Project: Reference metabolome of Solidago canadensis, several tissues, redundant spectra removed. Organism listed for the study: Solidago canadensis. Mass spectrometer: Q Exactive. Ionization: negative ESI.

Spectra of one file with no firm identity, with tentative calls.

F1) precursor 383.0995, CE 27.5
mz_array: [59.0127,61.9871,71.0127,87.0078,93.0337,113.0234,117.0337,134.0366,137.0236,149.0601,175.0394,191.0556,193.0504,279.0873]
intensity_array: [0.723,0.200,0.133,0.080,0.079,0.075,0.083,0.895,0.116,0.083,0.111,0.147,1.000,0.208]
Best ion formula, uncertain: C17H19O10-.

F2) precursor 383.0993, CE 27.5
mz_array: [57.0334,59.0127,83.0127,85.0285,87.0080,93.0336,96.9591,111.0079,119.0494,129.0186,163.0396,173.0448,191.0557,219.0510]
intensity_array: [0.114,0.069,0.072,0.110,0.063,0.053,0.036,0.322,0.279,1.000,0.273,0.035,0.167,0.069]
Candidate ion formulas, none certain: C18H15N4O6-, score 0.15.

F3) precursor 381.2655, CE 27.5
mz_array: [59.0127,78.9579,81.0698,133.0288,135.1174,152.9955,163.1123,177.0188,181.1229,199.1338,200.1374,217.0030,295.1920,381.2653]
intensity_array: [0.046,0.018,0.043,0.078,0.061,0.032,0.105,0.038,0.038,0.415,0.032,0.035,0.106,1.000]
Candidate ion formulas, none certain: C22H37O5-, score 0.38.

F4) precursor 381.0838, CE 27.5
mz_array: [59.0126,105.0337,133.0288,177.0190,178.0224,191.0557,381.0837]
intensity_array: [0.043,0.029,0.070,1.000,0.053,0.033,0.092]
Unknown.

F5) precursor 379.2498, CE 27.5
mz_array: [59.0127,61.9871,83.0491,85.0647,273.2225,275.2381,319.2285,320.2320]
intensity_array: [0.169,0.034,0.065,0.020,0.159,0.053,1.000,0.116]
Mass differences fit C2H4O2 to 319.2285. Candidate ion formulas, none certain: C22H35O5-, score 0.62. If right, neutral C22H36O5, [M-H]-. Under C22H35O5-: fragment formulas: 319.2285 C20H31O3-, 275.2381 C19H31O-, 273.2225 C19H29O-. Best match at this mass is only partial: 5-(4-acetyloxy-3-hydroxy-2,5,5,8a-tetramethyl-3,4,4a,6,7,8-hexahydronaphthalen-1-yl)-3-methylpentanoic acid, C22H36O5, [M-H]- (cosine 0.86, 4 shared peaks).

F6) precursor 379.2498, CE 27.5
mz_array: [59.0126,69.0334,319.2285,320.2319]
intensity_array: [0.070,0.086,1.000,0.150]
Mass differences fit C2H4O2 to 319.2285. Candidate ion formulas, none certain: C22H35O5-, score 0.45. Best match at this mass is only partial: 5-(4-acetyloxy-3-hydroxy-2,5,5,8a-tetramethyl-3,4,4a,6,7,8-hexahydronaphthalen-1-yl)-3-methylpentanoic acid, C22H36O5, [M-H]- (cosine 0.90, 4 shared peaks).

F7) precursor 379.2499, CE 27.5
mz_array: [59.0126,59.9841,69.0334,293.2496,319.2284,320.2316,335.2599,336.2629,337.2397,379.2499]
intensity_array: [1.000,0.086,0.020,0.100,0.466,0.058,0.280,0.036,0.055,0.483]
Mass differences fit CO2 to 335.2599, C2H4O2 to 319.2284.

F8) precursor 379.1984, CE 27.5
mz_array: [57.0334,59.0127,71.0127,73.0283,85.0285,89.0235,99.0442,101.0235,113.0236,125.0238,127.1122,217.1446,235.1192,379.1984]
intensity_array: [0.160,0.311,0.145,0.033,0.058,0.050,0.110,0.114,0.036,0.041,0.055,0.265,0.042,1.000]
Candidate ion formulas, none certain: C18H27N4O5-, score 0.85. If right, neutral C18H28N4O5, [M-H]-. Under C18H27N4O5-: fragment formulas: 217.1446 C11H21O4-, 127.1122 C8H15O-.
